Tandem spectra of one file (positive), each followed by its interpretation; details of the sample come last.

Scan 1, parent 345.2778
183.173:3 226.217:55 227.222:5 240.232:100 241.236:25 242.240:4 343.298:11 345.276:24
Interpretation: Ion formula probably C18H37N2O4+. Eluted at 277 s.
Assigned peaks: 226.217 C14H28NO+ (C4H9NO3 lost); 240.232 C15H30NO+ (C3H7NO3 lost); 345.276 C18H37N2O4+ (precursor)

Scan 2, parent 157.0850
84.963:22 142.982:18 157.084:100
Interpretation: Reads as inorganic or metal-containing ion. This scan alone may not settle the call. Eluted at 289 s.

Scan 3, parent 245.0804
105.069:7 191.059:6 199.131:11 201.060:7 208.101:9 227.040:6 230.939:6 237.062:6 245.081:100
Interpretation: The ion is C12H14NaO4+. Another ion of the same compound would help confirm this. Eluted at 287 s.

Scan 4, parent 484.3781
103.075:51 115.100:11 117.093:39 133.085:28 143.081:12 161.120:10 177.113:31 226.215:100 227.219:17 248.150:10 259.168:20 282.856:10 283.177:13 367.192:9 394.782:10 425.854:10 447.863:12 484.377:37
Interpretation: Fragments with one fitting formula: 117.093 C6H13O2+. Eluted at 287 s.

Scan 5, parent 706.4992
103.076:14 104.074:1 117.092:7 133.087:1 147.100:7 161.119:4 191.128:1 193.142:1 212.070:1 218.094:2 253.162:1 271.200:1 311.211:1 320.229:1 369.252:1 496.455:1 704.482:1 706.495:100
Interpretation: Ranked ion formulas (unconfirmed): C37H73NO9P+ (93% of fragment height). Eluted at 276 s.

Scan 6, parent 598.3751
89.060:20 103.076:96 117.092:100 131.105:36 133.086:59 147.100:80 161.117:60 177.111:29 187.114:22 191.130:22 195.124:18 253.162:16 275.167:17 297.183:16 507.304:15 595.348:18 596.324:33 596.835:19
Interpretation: Ranked ion formulas (unconfirmed): C35H52NO7+ (87% of fragment height). Fragments with one fitting formula: 89.060 C4H9O2+. Commonly read as 89.060 (polyethylene glycol unit), though other structures fit. Eluted at 285 s.

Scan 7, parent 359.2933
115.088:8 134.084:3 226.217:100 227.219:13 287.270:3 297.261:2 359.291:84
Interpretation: Ion C19H39N2O4+, likely [M+H]+ of C19H38N2O4; structure open. Eluted at 288 s.
Possible structures for C19H38N2O4 [M+H]+ (probability): CCCCCCCCCCCC(=O)NCCN(CCO)C(C)C(=O)O (0.14); CCCCCCCCCCCC(=O)NCCN(CCO)CCC(=O)O (0.11); none of these (0.75)
Assigned peaks: 115.088 C5H11N2O+; 226.217 C14H28NO+ (C5H11NO3 lost); 359.291 C19H39N2O4+ (precursor)

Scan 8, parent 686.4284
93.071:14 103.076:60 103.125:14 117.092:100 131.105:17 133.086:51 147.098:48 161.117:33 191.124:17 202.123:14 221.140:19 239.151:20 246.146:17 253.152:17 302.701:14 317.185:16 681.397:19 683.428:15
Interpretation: Fragments with one fitting formula: 103.125 C5H15N2+, 93.071 C7H9+. Eluted at 286 s.

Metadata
Species: Homo sapiens
Instrument: maXis
Material: facial skin swab
Clinical group: healthy
Extract: ethanol-water 1:1
Method: C18 reverse phase, ESI positive, maXis
Data set: Shiseido skin samples
Keywords: skin, beauty products
